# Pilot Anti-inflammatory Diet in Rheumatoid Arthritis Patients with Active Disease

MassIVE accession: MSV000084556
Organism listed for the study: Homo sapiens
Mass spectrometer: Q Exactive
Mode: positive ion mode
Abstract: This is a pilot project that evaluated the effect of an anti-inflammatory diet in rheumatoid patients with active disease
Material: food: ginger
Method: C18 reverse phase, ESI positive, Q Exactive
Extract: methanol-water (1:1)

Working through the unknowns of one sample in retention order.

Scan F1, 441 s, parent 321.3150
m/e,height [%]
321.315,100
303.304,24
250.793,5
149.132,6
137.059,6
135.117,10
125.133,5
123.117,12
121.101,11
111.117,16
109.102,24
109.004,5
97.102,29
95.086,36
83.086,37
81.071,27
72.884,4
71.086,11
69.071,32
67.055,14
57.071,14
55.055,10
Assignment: C22H41O+; most likely C22H42O2 as [M+H-H2O]+. No structure assigned. Class: Fatty Acyls.
Fragment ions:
  m/z 55.055 C4H7+
  m/z 57.071 C4H9+
  m/z 67.055 C5H7+
  m/z 69.071 C5H9+
  m/z 71.086 C5H11+
  m/z 81.071 C6H9+
  m/z 83.086 C6H11+
  m/z 95.086 C7H11+
  m/z 97.102 C7H13+
  m/z 109.102 C8H13+
  m/z 111.117 C8H15+
  m/z 121.101 C9H13+
  m/z 123.117 C9H15+ loss of C13H26O
  m/z 125.133 C9H17+ loss of C13H24O
  m/z 135.117 C10H15+ loss of C12H26O
  m/z 149.132 C11H17+ loss of C11H24O
  m/z 321.315 C22H41O+ (precursor)

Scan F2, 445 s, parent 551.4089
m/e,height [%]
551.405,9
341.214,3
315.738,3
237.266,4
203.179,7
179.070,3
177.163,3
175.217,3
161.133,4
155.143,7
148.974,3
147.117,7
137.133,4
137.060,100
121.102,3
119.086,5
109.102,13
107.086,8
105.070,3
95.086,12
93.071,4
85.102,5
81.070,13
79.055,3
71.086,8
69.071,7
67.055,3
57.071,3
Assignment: Formula candidates: C36H55O4+, score 0.77. Assuming C36H55O4+: fragments: 203.179 C15H23+, 161.133 C12H17+, 155.143 C10H19O+, 147.117 C11H15+, 119.086 C9H11+, 109.102 C8H13+, 107.086 C8H11+, 95.086 C7H11+, 93.071 C7H9+, 85.102 C6H13+, 81.070 C6H9+, 71.086 C5H11+, 69.071 C5H9+.

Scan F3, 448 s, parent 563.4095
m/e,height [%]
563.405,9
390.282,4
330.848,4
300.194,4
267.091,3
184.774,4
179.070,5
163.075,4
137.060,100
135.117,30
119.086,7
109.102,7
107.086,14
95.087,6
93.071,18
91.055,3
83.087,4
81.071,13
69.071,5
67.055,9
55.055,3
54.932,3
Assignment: Ion formula probably C37H55O4+.
Fragment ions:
  m/z 67.055 C5H7+
  m/z 69.071 C5H9+
  m/z 81.071 C6H9+
  m/z 93.071 C7H9+
  m/z 95.087 C7H11+
  m/z 107.086 C8H11+
  m/z 109.102 C8H13+
  m/z 119.086 C9H11+
  m/z 135.117 C10H15+
  m/z 179.070 C10H11O3+
  m/z 563.405 C37H55O4+ (precursor)

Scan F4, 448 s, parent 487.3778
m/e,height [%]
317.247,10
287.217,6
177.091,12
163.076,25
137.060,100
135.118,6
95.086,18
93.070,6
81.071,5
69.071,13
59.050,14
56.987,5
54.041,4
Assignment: Ion formula probably C31H51O4+.
Fragment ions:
  m/z 59.050 C3H7O+
  m/z 69.071 C5H9+
  m/z 81.071 C6H9+
  m/z 93.070 C7H9+
  m/z 95.086 C7H11+
  m/z 135.118 C10H15+
  m/z 163.076 C10H11O2+
  m/z 177.091 C11H13O2+
  m/z 317.247 C21H33O2+ loss of C10H18O2

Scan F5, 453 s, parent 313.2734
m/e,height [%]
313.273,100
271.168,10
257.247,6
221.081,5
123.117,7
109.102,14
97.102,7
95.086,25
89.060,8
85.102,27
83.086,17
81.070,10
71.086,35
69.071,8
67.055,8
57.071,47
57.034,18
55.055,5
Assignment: Probably MG 16:0, C19H38O4, as [M+H-H2O]+.
Fragment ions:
  m/z 55.055 C4H7+
  m/z 57.034 C3H5O+
  m/z 57.071 C4H9+
  m/z 67.055 C5H7+
  m/z 69.071 C5H9+
  m/z 71.086 C5H11+
  m/z 81.070 C6H9+
  m/z 83.086 C6H11+
  m/z 85.102 C6H13+
  m/z 95.086 C7H11+
  m/z 97.102 C7H13+
  m/z 109.102 C8H13+
  m/z 123.117 C9H15+ loss of C10H22O3
  m/z 257.247 C16H33O2+ loss of C3H4O
  m/z 313.273 C19H37O3+ (precursor)

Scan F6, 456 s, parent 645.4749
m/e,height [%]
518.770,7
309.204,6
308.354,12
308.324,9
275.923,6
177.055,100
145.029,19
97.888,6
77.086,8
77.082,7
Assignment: Ion formula probably C39H65O7+. A better scan would help confirm this.
Fragment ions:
  m/z 145.029 C9H5O2+
  m/z 177.055 C10H9O3+

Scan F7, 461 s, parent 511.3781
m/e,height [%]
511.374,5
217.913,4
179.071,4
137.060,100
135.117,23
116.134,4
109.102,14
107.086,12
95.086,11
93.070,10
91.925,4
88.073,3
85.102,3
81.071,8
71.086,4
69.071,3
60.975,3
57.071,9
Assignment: Ion formula probably C33H51O4+.
Fragment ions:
  m/z 57.071 C4H9+
  m/z 71.086 C5H11+
  m/z 81.071 C6H9+
  m/z 93.070 C7H9+
  m/z 95.086 C7H11+
  m/z 107.086 C8H11+
  m/z 109.102 C8H13+
  m/z 135.117 C10H15+
  m/z 511.374 C33H51O4+ (precursor)

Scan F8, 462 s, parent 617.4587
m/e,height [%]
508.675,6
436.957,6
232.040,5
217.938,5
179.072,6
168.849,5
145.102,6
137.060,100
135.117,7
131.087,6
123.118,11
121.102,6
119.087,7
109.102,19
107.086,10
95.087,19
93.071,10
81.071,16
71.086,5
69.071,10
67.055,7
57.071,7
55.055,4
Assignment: By mass alone: 135.117 C10H15+, 123.118 C9H15+, 121.102 C9H13+, 109.102 C8H13+, 107.086 C8H11+, 93.071 C7H9+, 67.055 C5H7+.
